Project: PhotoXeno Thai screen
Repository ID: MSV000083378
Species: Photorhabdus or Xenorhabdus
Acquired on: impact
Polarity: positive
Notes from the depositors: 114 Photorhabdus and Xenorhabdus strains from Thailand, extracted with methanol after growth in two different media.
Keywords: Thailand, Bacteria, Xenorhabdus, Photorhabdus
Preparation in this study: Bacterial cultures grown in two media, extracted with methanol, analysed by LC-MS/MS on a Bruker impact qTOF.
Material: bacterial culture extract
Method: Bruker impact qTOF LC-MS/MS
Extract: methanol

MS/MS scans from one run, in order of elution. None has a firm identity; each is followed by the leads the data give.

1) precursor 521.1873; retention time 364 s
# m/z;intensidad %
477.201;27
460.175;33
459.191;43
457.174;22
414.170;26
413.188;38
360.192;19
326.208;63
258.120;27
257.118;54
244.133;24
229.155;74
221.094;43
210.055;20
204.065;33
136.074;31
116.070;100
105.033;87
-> Mass differences fit CO2 to 477.201, CH2O2 + H2O to 457.174. Low-mass fragments fit 116.070 C5H10NO2+. No confident formula. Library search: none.

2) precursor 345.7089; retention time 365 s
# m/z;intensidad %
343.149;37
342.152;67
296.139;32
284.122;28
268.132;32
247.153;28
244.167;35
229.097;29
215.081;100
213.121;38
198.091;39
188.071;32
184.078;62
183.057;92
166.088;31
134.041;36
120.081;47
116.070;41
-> Low-mass fragments fit 116.070 C5H10NO2+. No confident formula. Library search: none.

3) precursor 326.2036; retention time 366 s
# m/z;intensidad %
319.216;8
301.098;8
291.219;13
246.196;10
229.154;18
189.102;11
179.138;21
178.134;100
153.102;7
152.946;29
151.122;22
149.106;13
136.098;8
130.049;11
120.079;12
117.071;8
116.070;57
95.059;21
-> Ion formula probably C16H28N3O4+. This scan alone may not settle the call.

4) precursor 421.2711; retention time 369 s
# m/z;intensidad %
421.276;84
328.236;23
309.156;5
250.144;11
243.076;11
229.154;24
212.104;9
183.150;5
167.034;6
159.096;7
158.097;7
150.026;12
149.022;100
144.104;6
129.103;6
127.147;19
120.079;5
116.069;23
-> Low-mass fragments fit 127.147 C9H19+, 116.069 C5H10NO2+. No confident formula. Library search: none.

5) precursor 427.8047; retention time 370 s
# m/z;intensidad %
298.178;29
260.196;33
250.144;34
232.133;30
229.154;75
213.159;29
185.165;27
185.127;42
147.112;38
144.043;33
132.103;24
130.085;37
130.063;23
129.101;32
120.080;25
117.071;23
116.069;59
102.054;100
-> Low-mass fragments fit 116.069 C5H10NO2+, 102.054 C4H8NO2+. No confident formula. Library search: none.

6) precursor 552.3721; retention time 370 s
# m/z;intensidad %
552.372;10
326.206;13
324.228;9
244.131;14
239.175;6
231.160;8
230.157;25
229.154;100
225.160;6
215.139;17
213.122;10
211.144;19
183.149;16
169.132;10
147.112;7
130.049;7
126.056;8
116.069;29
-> Main product ions: 229.154 C11H21N2O3+, 116.069 C5H10NO2+. Ion formula probably C28H50N5O6+.

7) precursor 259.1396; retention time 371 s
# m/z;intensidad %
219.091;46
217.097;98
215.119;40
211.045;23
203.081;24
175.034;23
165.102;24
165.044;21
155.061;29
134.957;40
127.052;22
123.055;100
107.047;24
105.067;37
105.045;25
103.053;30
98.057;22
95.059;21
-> [M+H]+ of C15H18N2O2; best candidate, uncertain: lumizinone A, CC(C)Cc1ncc(Cc2ccc(O)cc2)[nH]c1=O. This scan alone may not settle the call.
Candidates for C15H18N2O2 [M+H]+, with the chance of each: lumizinone A, CC(C)Cc1ncc(Cc2ccc(O)cc2)[nH]c1=O (0.69); other (0.31)

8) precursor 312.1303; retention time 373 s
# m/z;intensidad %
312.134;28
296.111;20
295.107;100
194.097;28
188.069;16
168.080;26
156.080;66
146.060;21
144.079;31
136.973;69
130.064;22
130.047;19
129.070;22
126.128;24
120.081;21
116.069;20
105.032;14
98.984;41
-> Ion formula probably C17H18N3O3+. This scan alone may not settle the call.

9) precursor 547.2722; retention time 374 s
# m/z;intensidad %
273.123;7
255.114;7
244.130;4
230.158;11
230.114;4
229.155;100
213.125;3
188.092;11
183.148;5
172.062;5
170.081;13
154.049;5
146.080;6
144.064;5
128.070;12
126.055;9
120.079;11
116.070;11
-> Fragment formulas: 170.081 C8H12NO3+, 128.070 C6H10NO2+. C27H39N4O8+; most likely C27H38N4O8 as [M+H]+. No structure assigned.

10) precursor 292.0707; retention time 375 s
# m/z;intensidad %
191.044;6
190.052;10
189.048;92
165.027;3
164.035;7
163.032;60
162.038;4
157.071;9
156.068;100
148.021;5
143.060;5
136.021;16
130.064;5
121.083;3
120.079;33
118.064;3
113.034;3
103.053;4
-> Ranked ion formulas (unconfirmed): C13H14N3O3S+ (100% of fragment height). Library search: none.

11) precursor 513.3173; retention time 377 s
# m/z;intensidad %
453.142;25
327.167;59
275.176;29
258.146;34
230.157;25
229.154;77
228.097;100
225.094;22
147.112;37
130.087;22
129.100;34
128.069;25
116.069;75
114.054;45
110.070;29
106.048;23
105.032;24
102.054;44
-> Low-mass fragments fit 116.069 C5H10NO2+, 106.048 C3H8NO3+, 102.054 C4H8NO2+. No confident formula. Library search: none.

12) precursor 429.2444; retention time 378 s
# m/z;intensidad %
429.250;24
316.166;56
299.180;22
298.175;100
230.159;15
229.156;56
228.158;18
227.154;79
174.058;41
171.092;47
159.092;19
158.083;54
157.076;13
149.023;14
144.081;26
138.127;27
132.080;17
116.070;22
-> Main product ions: 227.154 C15H19N2+, 171.092 C11H11N2+, 138.127 C9H16N+. C23H33N4O4+; most likely C23H32N4O4 as [M+H]+. No structure assigned.

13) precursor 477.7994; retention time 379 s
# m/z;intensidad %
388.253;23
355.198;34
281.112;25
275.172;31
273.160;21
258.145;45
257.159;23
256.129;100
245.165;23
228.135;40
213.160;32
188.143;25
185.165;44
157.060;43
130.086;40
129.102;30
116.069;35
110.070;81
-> Low-mass fragments fit 116.069 C5H10NO2+. No confident formula. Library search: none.

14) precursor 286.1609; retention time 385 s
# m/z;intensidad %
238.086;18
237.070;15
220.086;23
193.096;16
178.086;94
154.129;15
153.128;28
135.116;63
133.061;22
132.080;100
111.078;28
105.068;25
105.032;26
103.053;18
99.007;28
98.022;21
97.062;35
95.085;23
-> Ion formula probably C14H24NO5+. Another ion of the same compound would help confirm this.

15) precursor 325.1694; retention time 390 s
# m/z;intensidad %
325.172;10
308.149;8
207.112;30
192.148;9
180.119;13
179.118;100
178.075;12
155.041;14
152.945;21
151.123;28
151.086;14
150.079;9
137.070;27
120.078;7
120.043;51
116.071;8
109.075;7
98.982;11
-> C14H26N2NaO5+; most likely C14H26N2O5 as [M+Na]+. No structure assigned. This scan alone may not settle the call.
Candidates for C14H26N2O5 [M+Na]+, with the chance of each: 3-hydroxydecanoyl asparagine, CCCCCCCC(O)CC(=O)NC(CC(N)=O)C(=O)O (in silico) (0.12); other (0.88)

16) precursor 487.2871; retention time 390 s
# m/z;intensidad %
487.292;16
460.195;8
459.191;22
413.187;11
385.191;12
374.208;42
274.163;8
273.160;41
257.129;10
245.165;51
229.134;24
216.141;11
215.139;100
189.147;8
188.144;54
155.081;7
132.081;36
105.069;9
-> Main product ions: 273.160 C16H21N2O2+, 245.165 C15H21N2O+, 215.139 C10H19N2O3+, 188.144 C13H18N+. C26H39N4O5+; most likely C26H38N4O5 as [M+H]+. No structure assigned.

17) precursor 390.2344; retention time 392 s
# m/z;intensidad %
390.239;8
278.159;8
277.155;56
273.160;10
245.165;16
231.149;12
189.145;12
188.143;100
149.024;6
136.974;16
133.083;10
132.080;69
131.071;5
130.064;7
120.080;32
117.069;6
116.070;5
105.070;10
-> Peaks explained: 245.165 C15H21N2O+, 231.149 C14H19N2O+, 188.143 C13H18N+, 132.080 C9H10N+. Ion formula probably C21H32N3O4+.

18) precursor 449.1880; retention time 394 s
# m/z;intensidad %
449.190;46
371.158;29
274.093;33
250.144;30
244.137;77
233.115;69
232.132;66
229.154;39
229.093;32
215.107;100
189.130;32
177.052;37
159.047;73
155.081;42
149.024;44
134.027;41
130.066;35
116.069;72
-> [M+H]+ of C22H28N2O8; a weak lead is CC(=O)NC1CC(=O)OC1C(O)C(=O)NC(CC(C)C)C1Cc2cccc(O)c2C(=O)O1 or something close to it. This scan alone may not settle the call.
Candidates for C22H28N2O8 [M+H]+, with the chance of each: CC(=O)NC1CC(=O)OC1C(O)C(=O)NC(CC(C)C)C1Cc2cccc(O)c2C(=O)O1 (0.34); other (0.66)

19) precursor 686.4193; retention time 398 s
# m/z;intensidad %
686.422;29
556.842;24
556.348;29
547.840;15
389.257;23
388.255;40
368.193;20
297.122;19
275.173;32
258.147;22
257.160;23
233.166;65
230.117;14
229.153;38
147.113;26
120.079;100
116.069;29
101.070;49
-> Low-mass fragments fit 116.069 C5H10NO2+, 101.070 C4H9N2O+. No confident formula. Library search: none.

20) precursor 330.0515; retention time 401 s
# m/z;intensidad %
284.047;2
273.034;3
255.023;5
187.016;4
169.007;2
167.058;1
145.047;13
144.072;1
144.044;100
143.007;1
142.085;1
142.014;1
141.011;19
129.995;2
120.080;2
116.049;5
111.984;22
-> Peaks explained: 255.023 C13H7N2O2S+, 144.044 C9H6NO+, 141.011 C5H5N2OS+, 116.049 C8H6N+, 111.984 C4H2NOS+. [M+H]+ of C15H11N3O4S, probably Indolokine A3, O=C(O)CNC(=O)c1csc(C(=O)c2c[nH]c3ccccc23)n1. Likely class: Carboxylic acids and derivatives.
Candidates for C15H11N3O4S [M+H]+, with the chance of each: Indolokine A3, O=C(O)CNC(=O)c1csc(C(=O)c2c[nH]c3ccccc23)n1 (0.79); other (0.21)

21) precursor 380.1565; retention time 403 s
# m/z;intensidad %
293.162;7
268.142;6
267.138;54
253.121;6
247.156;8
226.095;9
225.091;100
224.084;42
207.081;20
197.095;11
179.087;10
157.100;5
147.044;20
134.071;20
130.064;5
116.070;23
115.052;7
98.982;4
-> Low-mass fragments fit 116.070 C5H10NO2+. Ranked ion formulas (unconfirmed): C21H22N3O4+ (97% of fragment height). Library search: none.

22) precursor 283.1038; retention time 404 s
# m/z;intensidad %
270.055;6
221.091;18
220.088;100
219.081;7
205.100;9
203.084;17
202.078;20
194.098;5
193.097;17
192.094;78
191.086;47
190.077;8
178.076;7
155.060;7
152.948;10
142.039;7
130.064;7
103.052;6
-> Likely calcium adduct ion: CaC13H23O2S+.

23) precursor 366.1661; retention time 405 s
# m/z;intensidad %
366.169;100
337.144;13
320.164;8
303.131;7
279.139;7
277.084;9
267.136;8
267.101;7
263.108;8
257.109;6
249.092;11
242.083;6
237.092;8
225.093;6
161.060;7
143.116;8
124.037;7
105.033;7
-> Ion formula probably C22H24NO4+. This scan alone may not settle the call.

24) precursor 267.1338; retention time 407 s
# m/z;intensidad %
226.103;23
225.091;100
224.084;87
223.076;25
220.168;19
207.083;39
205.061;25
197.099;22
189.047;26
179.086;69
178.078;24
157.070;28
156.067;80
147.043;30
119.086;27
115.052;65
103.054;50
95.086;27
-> Low-mass fragments fit 95.086 C7H11+. No confident formula. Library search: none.

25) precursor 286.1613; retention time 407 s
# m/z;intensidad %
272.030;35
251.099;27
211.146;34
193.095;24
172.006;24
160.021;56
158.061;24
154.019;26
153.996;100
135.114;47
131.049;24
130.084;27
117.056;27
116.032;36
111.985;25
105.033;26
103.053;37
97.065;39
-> Ion formula probably C14H24NO5+. Another ion of the same compound would help confirm this. Some main peaks are unassigned, so the spectrum may be mixed.
